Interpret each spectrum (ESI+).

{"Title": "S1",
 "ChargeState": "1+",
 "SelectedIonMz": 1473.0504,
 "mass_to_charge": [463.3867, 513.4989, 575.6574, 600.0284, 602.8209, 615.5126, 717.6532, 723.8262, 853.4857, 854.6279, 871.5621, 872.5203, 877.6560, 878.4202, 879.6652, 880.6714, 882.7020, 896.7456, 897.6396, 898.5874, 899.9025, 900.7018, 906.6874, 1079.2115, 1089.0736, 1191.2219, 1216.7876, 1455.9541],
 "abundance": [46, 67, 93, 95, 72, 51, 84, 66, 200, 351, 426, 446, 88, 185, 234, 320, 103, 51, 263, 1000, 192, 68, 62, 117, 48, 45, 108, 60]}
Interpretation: Tentative composition C81H152NO17P2+. Some main peaks are unassigned, so the spectrum may be mixed. It comes off at 67.1 min.

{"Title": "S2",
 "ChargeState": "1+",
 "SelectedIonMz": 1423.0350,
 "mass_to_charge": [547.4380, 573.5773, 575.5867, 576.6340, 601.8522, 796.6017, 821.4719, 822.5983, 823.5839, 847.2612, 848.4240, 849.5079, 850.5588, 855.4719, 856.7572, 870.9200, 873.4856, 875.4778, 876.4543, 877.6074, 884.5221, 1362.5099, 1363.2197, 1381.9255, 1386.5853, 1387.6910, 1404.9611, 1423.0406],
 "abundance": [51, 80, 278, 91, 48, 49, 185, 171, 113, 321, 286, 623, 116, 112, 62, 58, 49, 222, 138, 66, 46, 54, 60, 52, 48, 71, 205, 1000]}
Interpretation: Tentative composition C77H150NO17P2+. Some main peaks are unassigned, so the spectrum may be mixed. It comes off at 67.2 min.

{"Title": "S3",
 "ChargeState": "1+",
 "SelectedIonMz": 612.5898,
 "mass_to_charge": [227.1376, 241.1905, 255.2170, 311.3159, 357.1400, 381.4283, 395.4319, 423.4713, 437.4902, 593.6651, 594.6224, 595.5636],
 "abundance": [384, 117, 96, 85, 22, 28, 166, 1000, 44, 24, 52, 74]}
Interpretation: Tentative composition C38H78NO4+. A better scan would help confirm this. Some main peaks are unassigned, so the spectrum may be mixed. It comes off at 67.9 min.

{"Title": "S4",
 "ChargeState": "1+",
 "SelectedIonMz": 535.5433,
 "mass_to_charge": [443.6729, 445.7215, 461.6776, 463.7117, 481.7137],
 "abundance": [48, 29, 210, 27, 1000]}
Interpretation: Likely inorganic or metal-containing ion. Confidence 0.65. It comes off at 67.4 min.

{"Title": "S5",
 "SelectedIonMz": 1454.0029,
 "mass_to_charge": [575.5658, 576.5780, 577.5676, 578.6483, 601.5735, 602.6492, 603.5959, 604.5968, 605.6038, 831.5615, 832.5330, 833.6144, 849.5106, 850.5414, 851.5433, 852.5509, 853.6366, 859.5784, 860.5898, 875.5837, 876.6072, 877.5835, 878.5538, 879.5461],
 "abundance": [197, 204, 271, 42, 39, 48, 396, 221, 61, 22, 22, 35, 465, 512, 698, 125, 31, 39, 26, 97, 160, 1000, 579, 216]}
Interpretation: Tentative composition C81H147O17P2+. Another ion of the same compound would help confirm this. Some main peaks are unassigned, so the spectrum may be mixed. It comes off at 67.3 min.

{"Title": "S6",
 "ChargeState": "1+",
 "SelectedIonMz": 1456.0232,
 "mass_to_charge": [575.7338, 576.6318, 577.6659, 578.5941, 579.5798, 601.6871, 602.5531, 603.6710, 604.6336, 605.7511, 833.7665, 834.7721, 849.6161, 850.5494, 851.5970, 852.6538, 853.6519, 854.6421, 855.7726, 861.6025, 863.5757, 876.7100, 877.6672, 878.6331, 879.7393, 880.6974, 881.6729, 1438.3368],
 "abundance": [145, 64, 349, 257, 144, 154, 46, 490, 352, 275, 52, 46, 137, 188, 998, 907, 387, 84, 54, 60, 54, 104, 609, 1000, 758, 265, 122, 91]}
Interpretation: Tentative composition C81H149O17P2+. Another ion of the same compound would help confirm this. Some main peaks are unassigned, so the spectrum may be mixed. It comes off at 67.1 min.

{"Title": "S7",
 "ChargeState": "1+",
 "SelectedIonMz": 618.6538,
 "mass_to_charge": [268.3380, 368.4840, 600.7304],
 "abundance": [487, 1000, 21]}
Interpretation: Ion formula C42H84NO+; adduct and structure open. A better scan would help confirm this. It comes off at 67.1 min.

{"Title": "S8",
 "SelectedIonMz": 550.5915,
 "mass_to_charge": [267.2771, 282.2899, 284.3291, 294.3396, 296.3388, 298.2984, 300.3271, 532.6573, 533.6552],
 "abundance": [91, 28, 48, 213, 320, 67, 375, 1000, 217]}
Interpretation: Ion formula C37H76NO+; adduct and structure open. A better scan would help confirm this. It comes off at 67.3 min.

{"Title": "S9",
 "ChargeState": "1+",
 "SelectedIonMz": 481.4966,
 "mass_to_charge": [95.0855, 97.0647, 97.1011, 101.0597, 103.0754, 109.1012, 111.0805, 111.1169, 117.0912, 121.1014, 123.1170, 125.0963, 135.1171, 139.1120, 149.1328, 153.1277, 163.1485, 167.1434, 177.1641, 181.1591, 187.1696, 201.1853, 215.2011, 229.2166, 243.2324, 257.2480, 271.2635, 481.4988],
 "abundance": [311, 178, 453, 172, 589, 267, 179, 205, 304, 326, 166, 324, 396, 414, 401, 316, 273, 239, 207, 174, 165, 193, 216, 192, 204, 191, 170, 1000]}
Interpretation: Tentatively Methyl hentriacontanoate, CCCCCCCCCCCCCCCCCCCCCCCCCCCCCCC(=O)OC or a related isomer (C32H64O2, [M+H]+). Confidence 0.51. It comes off at 67.4 min.
Peaks:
481.4988 precursor
271.2635 C17H35O2+
257.2480 C16H33O2+
243.2324 C15H31O2+
229.2166 C14H29O2+
215.2011 C13H27O2+
201.1853 C12H25O2+
187.1696 C11H23O2+
181.1591 C12H21O+
177.1641 C13H21+
167.1434 C11H19O+
163.1485 C12H19+
153.1277 C10H17O+
149.1328 C11H17+
139.1120 C9H15O+
135.1171 C10H15+
125.0963 C8H13O+
123.1170 C9H15+
121.1014 C9H13+
117.0912 C6H13O2+
111.1169 C8H15+
111.0805 C7H11O+
109.1012 C8H13+
103.0754 C5H11O2+
101.0597 C5H9O2+
97.1011 C7H13+
97.0647 C6H9O+
95.0855 C7H11+
Possible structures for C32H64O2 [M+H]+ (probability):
Methyl hentriacontanoate, CCCCCCCCCCCCCCCCCCCCCCCCCCCCCCC(=O)OC, p=0.21
ethyl triacontanoate, CCCCCCCCCCCCCCCCCCCCCCCCCCCCCC(=O)OCC, p=0.05
hexyl hexacosanoate, CCCCCCCCCCCCCCCCCCCCCCCCCC(=O)OCCCCCC, p=0.04
other, p=0.70

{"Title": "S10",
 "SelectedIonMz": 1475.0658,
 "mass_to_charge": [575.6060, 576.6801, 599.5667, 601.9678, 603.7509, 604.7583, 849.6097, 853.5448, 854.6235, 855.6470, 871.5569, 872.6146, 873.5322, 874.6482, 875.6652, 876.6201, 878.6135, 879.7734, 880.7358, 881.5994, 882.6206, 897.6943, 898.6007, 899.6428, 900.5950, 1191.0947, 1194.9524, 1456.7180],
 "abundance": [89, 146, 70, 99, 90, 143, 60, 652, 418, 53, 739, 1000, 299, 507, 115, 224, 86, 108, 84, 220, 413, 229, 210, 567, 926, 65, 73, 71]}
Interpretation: Tentative composition C81H154NO17P2+. A better scan would help confirm this. Some main peaks are unassigned, so the spectrum may be mixed. It comes off at 67.7 min.

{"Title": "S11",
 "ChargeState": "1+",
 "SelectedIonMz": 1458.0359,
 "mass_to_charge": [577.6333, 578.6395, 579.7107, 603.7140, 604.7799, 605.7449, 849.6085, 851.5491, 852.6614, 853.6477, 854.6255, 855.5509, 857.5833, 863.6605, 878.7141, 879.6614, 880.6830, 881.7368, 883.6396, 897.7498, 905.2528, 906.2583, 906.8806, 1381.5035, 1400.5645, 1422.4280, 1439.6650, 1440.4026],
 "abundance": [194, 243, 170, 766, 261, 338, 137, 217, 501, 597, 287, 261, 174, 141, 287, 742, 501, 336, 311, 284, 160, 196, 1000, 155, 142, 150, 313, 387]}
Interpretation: Tentative composition C81H151O17P2+. Another ion of the same compound would help confirm this. Some main peaks are unassigned, so the spectrum may be mixed. It comes off at 67.8 min.

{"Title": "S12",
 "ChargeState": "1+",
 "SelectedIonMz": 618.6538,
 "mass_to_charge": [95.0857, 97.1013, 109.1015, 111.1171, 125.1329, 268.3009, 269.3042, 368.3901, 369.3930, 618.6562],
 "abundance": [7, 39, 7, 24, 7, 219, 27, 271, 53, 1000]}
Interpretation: C42H84NO+; most likely C42H83NO as [M+H]+. No structure assigned. Confidence 0.72. It comes off at 67.1 min.
Peaks:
618.6562 precursor
368.3901 C24H50NO+
268.3009 C18H38N+
111.1171 C8H15+
97.1013 C7H13+
Possible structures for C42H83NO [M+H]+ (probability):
N-[(Z)-octadec-9-enyl]tetracosanamide, CCCCCCCCC=CCCCCCCCCNC(=O)CCCCCCCCCCCCCCCCCCCCCCC, p=0.50
other, p=0.50

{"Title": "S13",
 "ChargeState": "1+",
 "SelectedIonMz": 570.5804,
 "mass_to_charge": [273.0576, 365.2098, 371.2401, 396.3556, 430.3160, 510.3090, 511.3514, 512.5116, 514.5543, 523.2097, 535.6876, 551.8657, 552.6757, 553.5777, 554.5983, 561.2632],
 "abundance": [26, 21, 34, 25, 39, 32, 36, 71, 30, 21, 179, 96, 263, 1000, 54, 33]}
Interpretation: Tentative composition C36H76NO3+. A better scan would help confirm this. Confidence 0.88. It comes off at 67.4 min.

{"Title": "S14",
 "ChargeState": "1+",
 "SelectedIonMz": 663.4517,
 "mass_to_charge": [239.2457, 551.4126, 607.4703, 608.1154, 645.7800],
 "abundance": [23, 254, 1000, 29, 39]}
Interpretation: Ion formula C42H64O4P+; adduct and structure open. A better scan would help confirm this. It comes off at 68.0 min.

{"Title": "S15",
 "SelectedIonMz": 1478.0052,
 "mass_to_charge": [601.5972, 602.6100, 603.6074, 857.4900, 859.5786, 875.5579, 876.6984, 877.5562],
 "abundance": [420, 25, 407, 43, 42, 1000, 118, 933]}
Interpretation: Tentative composition C81H148NaO17P2+. A better scan would help confirm this. Some main peaks are unassigned, so the spectrum may be mixed. It comes off at 67.1 min.

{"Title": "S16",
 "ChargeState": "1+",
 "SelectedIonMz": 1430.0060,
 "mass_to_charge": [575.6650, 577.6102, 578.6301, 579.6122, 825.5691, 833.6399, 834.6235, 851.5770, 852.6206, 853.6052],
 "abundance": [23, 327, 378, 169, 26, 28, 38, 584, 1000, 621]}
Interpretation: Tentative composition C79H147O17P2+. Another ion of the same compound would help confirm this. Some main peaks are unassigned, so the spectrum may be mixed. It comes off at 67.2 min.

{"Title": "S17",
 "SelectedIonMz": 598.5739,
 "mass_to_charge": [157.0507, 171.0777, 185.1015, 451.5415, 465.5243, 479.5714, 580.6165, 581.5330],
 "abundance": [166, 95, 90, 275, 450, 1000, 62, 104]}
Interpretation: Likely inorganic or metal-containing ion. Confidence 0.65. It comes off at 67.7 min.

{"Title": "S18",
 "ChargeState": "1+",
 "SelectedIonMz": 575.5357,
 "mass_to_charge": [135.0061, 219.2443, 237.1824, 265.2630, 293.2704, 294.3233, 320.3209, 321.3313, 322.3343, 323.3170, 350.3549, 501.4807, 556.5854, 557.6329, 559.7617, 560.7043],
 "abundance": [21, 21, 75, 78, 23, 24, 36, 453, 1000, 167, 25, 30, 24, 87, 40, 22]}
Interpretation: Tentative composition C36H72NaO3+. Another ion of the same compound would help confirm this. It comes off at 67.4 min.

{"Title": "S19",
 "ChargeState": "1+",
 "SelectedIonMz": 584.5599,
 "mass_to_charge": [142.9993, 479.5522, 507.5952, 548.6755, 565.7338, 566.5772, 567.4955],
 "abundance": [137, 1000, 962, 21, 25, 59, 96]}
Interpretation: Tentative composition C36H74NO4+. A better scan would help confirm this. Some main peaks are unassigned, so the spectrum may be mixed. It comes off at 67.2 min.

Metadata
Species: Homo sapiens
Mass spectrometer: LTQ Orbitrap Velos
Run details: material: Calu-3 2B4 cells; time: 7 hours; method: lipidomics, positive mode; treatment: icMERS-CoV infection
Title: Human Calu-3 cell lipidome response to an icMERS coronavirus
